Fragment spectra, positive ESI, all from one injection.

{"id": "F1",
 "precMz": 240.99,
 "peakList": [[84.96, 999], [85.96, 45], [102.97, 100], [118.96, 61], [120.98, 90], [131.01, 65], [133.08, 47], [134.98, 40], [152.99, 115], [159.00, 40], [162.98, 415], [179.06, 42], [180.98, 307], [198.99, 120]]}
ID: Reads as inorganic or metal-containing ion. Confidence 0.80. RT = 1.2 min

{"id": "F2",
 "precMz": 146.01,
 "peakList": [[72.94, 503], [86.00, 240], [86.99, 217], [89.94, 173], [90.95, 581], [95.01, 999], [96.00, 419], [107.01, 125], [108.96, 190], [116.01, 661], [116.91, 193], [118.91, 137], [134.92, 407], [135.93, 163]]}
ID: Reads as inorganic or metal-containing ion. A better scan would help confirm this. Confidence 0.75. RT = 0.8 min

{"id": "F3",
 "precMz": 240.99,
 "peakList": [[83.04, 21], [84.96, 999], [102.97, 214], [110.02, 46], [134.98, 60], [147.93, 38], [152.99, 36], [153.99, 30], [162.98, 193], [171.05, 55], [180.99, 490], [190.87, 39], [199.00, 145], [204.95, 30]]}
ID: Reads as inorganic or metal-containing ion. Confidence 0.80. RT = 0.6 min

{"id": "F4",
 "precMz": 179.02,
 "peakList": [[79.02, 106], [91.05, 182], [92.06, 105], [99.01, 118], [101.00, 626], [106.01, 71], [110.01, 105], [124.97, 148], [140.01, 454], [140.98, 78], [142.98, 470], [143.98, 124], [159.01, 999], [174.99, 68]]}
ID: Ion formula probably C4H12NaO2S2+. A better scan would help confirm this. RT = 1.6 min

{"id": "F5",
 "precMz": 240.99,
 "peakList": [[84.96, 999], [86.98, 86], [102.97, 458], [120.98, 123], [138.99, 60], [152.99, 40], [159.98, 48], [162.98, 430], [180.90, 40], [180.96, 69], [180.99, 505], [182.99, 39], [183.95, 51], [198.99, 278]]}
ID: Reads as inorganic or metal-containing ion. Confidence 0.80. RT = 1.4 min

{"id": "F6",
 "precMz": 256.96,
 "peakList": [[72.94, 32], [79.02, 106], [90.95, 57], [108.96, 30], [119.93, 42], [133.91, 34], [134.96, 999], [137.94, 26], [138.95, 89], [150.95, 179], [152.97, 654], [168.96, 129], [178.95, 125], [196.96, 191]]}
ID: Reads as inorganic or metal-containing ion. Confidence 0.80. RT = 1.1 min

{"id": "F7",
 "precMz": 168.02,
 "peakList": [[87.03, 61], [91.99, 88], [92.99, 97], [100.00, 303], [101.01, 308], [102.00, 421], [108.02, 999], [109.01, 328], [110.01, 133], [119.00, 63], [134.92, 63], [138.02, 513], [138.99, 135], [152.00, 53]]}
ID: Probably not a sample metabolite as such: calcium adduct ion, CaC5H8N2O2+. Confidence 0.63. RT = 1.6 min

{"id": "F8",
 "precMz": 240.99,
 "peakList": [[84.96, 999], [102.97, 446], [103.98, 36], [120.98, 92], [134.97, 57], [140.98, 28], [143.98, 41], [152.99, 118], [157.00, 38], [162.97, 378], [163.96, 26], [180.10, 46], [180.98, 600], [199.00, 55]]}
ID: Reads as inorganic or metal-containing ion. Confidence 0.80. RT = 0.9 min

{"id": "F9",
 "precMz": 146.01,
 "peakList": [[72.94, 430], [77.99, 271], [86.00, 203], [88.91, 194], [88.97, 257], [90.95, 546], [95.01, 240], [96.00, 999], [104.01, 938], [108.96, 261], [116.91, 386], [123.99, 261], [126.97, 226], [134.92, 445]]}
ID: Reads as inorganic or metal-containing ion. A better scan would help confirm this. Confidence 0.78. RT = 1.3 min

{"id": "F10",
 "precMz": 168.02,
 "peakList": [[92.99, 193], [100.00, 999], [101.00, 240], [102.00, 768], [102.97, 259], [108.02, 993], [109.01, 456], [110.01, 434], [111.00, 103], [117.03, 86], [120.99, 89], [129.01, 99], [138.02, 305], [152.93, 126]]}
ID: Probably not a sample metabolite as such: magnesium adduct ion, MgC5H8N2OS+. Confidence 0.67. RT = 1.0 min

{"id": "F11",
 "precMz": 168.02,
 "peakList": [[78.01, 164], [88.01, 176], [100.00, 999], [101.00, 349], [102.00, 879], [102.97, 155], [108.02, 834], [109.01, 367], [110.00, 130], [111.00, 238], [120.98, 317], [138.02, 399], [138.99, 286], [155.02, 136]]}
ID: Probably not a sample metabolite as such: magnesium adduct ion, MgC5H8N2OS+. Confidence 0.67. RT = 1.6 min

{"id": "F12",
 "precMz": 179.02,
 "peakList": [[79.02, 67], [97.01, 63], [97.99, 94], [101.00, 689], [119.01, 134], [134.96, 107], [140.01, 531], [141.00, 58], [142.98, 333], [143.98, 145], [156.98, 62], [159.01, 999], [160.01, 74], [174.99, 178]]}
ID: Ion formula probably C4H12NaO2S2+. A better scan would help confirm this. RT = 1.4 min

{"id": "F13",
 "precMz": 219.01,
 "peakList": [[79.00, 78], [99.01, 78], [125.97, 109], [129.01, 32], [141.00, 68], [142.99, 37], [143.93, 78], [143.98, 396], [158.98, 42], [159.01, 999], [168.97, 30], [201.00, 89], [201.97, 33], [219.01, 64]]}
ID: Reads as inorganic or metal-containing ion. A better scan would help confirm this. Confidence 0.72. RT = 1.2 min

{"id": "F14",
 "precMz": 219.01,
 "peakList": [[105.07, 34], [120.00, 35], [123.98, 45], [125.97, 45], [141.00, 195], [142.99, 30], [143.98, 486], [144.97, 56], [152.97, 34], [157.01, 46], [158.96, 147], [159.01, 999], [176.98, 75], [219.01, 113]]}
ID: Reads as inorganic or metal-containing ion. A better scan would help confirm this. Confidence 0.74. RT = 1.4 min

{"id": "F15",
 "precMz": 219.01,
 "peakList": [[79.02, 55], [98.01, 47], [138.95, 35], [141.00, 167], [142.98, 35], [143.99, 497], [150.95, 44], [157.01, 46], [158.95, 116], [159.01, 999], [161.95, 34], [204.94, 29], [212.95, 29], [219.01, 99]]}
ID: Reads as inorganic or metal-containing ion. A better scan would help confirm this. Confidence 0.76. RT = 1.2 min

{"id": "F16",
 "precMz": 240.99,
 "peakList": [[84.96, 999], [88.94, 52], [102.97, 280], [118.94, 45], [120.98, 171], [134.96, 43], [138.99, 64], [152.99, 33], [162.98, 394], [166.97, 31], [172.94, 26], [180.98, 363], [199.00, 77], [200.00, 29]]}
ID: Reads as inorganic or metal-containing ion. Confidence 0.80. RT = 0.6 min

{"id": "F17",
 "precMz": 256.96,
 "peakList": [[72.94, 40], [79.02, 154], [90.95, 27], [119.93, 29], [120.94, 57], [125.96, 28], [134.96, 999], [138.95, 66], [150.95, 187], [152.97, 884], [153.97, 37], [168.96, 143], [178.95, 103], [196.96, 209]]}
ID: Reads as inorganic or metal-containing ion. Confidence 0.80. RT = 1.1 min

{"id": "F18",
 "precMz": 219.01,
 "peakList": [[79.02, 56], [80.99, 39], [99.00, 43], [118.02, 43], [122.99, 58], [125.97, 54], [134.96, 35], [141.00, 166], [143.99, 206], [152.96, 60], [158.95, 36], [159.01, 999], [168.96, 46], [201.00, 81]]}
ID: Reads as inorganic or metal-containing ion. A better scan would help confirm this. Confidence 0.75. RT = 1.5 min

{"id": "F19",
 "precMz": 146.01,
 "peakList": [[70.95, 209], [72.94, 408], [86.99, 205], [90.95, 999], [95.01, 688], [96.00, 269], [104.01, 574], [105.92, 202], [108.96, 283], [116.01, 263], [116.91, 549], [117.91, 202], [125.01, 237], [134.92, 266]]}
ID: Reads as inorganic or metal-containing ion. A better scan would help confirm this. Confidence 0.76. RT = 1.0 min

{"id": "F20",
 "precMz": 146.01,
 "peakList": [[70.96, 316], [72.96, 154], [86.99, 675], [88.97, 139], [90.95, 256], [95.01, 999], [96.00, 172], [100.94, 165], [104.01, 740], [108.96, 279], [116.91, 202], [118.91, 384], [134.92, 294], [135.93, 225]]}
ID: Reads as inorganic or metal-containing ion. A better scan would help confirm this. Confidence 0.75. RT = 1.0 min

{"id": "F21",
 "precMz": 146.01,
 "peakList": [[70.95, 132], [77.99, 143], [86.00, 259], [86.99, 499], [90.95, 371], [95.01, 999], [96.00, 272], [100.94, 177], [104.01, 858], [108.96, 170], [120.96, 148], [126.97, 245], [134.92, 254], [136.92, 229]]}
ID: Reads as inorganic or metal-containing ion. A better scan would help confirm this. Confidence 0.74. RT = 1.5 min

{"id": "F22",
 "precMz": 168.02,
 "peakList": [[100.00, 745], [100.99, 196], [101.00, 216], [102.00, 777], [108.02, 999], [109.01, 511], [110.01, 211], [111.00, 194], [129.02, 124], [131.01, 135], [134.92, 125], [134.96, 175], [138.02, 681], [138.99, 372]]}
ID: Probably not a sample metabolite as such: magnesium adduct ion, MgC5H8N2OS+. Confidence 0.67. RT = 1.2 min

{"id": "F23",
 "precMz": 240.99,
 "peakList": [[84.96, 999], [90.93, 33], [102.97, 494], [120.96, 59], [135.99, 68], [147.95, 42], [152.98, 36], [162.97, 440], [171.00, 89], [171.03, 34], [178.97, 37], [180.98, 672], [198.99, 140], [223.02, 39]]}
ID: Reads as inorganic or metal-containing ion. Confidence 0.80. RT = 1.1 min

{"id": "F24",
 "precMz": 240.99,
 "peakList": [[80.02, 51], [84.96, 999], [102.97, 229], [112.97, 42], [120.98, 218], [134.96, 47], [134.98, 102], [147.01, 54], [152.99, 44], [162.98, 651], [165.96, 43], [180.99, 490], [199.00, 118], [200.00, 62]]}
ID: Reads as inorganic or metal-containing ion. Confidence 0.80. RT = 0.9 min

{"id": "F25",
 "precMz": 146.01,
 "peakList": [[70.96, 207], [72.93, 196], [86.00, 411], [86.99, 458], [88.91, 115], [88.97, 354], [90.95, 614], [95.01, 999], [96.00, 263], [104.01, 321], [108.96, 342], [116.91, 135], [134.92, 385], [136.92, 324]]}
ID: Reads as inorganic or metal-containing ion. A better scan would help confirm this. Confidence 0.71. RT = 0.7 min

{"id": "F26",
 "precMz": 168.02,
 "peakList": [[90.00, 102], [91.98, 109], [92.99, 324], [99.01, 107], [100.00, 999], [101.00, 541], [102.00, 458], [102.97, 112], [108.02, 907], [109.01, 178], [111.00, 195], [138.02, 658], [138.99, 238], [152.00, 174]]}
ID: Probably not a sample metabolite as such: magnesium adduct ion, MgC5H8N2OS+. Confidence 0.67. RT = 0.7 min

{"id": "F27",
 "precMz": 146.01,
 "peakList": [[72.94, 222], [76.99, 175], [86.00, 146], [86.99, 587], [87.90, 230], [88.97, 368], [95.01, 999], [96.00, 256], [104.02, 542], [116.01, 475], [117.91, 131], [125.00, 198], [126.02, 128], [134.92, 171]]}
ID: Reads as inorganic or metal-containing ion. A better scan would help confirm this. Confidence 0.74. RT = 1.5 min

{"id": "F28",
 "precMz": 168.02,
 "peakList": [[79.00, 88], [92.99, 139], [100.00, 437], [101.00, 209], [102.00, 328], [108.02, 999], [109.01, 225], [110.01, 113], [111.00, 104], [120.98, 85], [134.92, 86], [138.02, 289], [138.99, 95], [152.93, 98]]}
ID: Probably not a sample metabolite as such: magnesium adduct ion, MgC5H8N2OS+. Confidence 0.67. RT = 1.2 min

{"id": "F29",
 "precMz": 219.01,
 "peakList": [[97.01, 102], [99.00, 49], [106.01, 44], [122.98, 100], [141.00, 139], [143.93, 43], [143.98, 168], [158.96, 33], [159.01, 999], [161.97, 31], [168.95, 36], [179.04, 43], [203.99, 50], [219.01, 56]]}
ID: Reads as inorganic or metal-containing ion. A better scan would help confirm this. Confidence 0.67. RT = 0.7 min

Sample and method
MS platform: Maxis II HD Bruker q-TOF
Run type: standard
Project: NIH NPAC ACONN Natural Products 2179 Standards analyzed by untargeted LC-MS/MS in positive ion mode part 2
Keywords: Standards, Natural Products, NIH, Spectral libraries, Pure compounds
